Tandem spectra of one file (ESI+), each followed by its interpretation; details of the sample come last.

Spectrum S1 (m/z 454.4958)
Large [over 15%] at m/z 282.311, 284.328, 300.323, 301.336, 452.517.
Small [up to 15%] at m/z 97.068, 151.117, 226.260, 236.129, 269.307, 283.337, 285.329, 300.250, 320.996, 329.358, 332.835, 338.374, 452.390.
Best ion formula, uncertain: C30H64NO+. This scan alone may not settle the call. Much of the strong signal is not assigned to this ion. Observed at 10.4 min.

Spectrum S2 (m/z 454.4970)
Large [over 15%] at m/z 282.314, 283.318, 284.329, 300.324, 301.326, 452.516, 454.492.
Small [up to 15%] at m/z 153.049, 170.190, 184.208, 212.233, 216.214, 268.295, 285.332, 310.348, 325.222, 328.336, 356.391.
Best ion formula, uncertain: C30H64NO+. This scan alone may not settle the call. Observed at 10.6 min.

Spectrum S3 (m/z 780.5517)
Large [over 15%] at m/z 146.983 [C2H5NaO4P+], 184.073, 575.508 [C37H67O4+], 576.512, 597.486, 598.491, 721.482 [C39H71NaO8P+], 780.551 [precursor].
Small [up to 15%] at m/z 147.986, 164.992 [C2H7NaO5P+], 239.243, 441.226, 465.228, 524.306, 599.490, 722.485 [C39H72NaO8P+•], 723.484.
Likely formula C42H80NO8P ([M+Na]+, ion C42H80NNaO8P+). Class: Glycerophospholipids. (p = 0.73). Observed at 10.5 min.

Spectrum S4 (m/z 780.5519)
Large [over 15%] at m/z 146.983 [C2H5NaO4P+], 184.076 [C12H10NO+], 575.505, 597.486, 598.496, 721.474.
Small [up to 15%] at m/z 124.999, 164.996, 185.081, 208.001, 318.122, 355.130, 576.511, 599.497, 664.452, 722.480, 739.431, 780.553 [precursor].
Best ion formula, uncertain: C42H80NNaO8P+. (p = 0.62). Observed at 10.2 min.

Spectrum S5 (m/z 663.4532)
Large [over 15%] at m/z 439.203 [C26H32O4P+], 440.206, 495.269 [C30H40O4P+], 496.264, 551.318, 552.334, 607.397 [C38H56O4P+].
Small [up to 15%] at m/z 172.042, 298.303, 300.326, 301.324, 383.142 [C22H24O4P+], 384.140, 497.256, 551.240, 553.326, 608.395, 663.453 [precursor].
Best ion formula, uncertain: C42H64O4P+. This ion alone may not settle the call. (p = 0.82). Observed at 10.3 min.

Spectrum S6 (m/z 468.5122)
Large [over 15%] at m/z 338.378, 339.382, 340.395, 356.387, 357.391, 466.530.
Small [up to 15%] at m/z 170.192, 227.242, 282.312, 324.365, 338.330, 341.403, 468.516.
Best ion formula, uncertain: C31H66NO+. Observed at 10.6 min.

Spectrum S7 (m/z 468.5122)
Large [over 15%] at m/z 338.378 [C23H48N+], 339.379, 340.391, 356.389 [C23H50NO+], 357.392, 466.532.
Small [up to 15%] at m/z 125.130, 135.118, 167.994, 181.083, 200.229, 226.264, 324.313, 341.398, 345.234, 358.409, 414.432, 468.515 [precursor].
Best ion formula, uncertain: C31H66NO+. (p = 0.52). Observed at 10.3 min.

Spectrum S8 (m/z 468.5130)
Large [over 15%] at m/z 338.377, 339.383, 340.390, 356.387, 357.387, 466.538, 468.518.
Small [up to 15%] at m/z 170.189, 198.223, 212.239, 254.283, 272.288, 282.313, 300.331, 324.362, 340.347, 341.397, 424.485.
Best ion formula, uncertain: C31H66NO+. Observed at 10.6 min.

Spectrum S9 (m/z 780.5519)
Large [over 15%] at m/z 146.981 [C2H5NaO4P+], 184.074, 575.499, 597.487, 598.488, 721.476 [C39H71NaO8P+], 780.549 [precursor].
Small [up to 15%] at m/z 97.106, 148.987, 164.991, 208.007, 358.073, 576.505, 596.966, 599.506, 720.652, 722.481, 723.491 [C39H73NaO8P+].
A weak lead: PC 34:2, C42H80NO8P, [M+Na]+. (p = 0.59). Observed at 10.4 min.

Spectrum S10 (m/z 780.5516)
Large [over 15%] at m/z 146.982 [C2H5NaO4P+], 184.074, 575.504, 597.484, 598.492 [C33H70NNaO4P+], 721.477 [C39H71NaO8P+], 780.548 [precursor].
Small [up to 15%] at m/z 109.102 [C8H13+], 137.133, 147.991, 164.993 [C2H7NaO5P+], 207.998 [C3H8NNaO6P+], 239.243, 576.507, 599.498, 720.649, 722.475 [C38H70NNaO8P+], 723.493 [C39H73NaO8P+].
A weak lead: PC 34:2, C42H80NO8P, [M+Na]+. (p = 0.59). Observed at 10.4 min.

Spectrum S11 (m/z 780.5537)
Large [over 15%] at m/z 146.982 [C2H5NaO4P+], 184.075, 597.490.
Small [up to 15%] at m/z 123.117 [C9H15+], 126.005, 147.113, 185.083, 207.999 [C3H8NNaO6P+], 223.070, 491.368, 507.486, 575.493, 576.520, 598.496, 599.476, 721.474, 722.492, 778.400.
Best ion formula, uncertain: C42H80NNaO8P+. Class: Glycerophospholipids. (p = 0.62). Observed at 10.2 min.

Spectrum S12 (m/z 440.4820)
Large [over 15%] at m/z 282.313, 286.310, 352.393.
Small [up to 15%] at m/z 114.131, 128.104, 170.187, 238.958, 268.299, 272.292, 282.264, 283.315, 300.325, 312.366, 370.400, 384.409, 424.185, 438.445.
Composition C29H62NO+; not identified further. This scan alone may not settle the call. Observed at 10.5 min.

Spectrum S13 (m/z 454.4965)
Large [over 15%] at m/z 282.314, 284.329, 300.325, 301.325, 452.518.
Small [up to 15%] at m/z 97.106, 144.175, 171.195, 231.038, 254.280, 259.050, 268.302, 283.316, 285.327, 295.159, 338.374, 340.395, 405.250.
Best ion formula, uncertain: C30H64NO+. This scan alone may not settle the call. Observed at 10.5 min.

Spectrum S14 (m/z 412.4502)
Large [over 15%] at m/z 282.315 [C19H40N+], 283.321, 284.332 [C19H42N+], 300.326 [C19H42NO+], 301.330, 412.454 [precursor].
Small [up to 15%] at m/z 170.199, 184.204, 198.216, 212.243, 240.268, 254.284 [C17H36N+], 268.301 [C18H38N+], 283.291, 285.335, 302.339, 303.029, 352.191.
Best ion formula, uncertain: C27H58NO+. This scan alone may not settle the call. (p = 0.71). Observed at 10.1 min.

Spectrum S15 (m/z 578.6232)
Large [over 15%] at m/z 300.327 [C19H42NO+], 578.624 [precursor].
Small [up to 15%] at m/z 95.085 [C7H11+], 97.070, 208.210, 254.277, 266.712, 267.269 [C18H35O+], 268.300 [C18H38N+], 282.261, 284.323, 295.298, 301.329, 326.374, 329.362, 340.382, 575.419, 576.646.
Best ion formula, uncertain: C39H80NO+. (p = 0.73). Observed at 10.1 min.

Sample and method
Acquired on: maXis
Run type: blank
Method: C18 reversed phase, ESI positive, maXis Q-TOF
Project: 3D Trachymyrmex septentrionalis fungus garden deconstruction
